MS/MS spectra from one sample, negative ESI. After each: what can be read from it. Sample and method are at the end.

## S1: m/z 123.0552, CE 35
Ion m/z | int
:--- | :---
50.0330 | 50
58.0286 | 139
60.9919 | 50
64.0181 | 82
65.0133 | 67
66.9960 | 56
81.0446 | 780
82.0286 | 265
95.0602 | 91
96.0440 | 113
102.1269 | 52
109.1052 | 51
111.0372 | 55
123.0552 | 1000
Mass differences fit HCN to 96.0440, CO to 95.0602, C2H2O to 81.0446. Retention 15.3 min.

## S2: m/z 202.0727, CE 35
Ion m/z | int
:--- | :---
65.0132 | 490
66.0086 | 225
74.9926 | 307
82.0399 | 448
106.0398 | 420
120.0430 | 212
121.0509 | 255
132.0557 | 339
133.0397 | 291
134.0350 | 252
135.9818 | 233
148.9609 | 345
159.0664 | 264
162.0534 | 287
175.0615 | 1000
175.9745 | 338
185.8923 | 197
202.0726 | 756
Mass differences fit HCN to 175.0615, HNCO to 159.0664. Retention 15.4 min.

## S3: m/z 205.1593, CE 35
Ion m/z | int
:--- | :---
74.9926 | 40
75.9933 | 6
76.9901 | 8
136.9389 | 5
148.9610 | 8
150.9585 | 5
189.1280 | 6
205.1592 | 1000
Tentative composition C14H21O-. Retention 15.4 min.

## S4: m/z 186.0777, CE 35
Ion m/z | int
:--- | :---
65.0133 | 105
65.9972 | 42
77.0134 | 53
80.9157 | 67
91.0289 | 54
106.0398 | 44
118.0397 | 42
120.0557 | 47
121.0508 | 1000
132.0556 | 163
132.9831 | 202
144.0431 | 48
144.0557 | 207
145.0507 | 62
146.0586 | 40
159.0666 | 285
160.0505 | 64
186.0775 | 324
Mass differences fit HCN to 159.0666. The ion is C9H8N5-. This scan alone may not settle the call. Retention 15.4 min.

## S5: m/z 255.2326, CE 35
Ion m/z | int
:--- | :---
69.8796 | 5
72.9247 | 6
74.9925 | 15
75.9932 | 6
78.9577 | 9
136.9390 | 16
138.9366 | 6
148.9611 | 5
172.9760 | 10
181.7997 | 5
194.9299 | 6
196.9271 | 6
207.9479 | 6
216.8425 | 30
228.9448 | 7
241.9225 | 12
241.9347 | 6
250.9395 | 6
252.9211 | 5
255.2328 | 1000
Tentative composition C16H31O2-. Retention 15.3 min.

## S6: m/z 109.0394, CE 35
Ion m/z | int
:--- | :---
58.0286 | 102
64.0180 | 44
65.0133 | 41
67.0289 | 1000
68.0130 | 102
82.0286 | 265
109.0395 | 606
Mass differences fit HCN to 82.0286, C2H2O to 67.0289. Retention 15.3 min.

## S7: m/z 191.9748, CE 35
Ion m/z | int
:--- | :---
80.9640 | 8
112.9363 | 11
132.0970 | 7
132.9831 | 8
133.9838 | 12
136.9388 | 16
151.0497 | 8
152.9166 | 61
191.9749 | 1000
Reads as inorganic or metal-containing ion. (p = 0.80). Retention 15.5 min.

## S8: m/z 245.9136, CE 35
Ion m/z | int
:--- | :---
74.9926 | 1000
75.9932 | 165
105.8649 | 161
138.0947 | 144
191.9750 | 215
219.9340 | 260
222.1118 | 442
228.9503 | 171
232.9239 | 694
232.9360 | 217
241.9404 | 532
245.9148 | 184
Reads as inorganic or metal-containing ion. (p = 0.80). Retention 15.4 min.

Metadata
MS platform: Q Exactive
Sample: latitude and longitude as deposited: 48.15 N, 123.01 W; time: 0 hours; treatment: unamended control (no labelled homarine); method: HILIC negative mode DDA; setting: Puget Sound seawater, 8 m depth, summer; material: marine particulate matter on filter
Title: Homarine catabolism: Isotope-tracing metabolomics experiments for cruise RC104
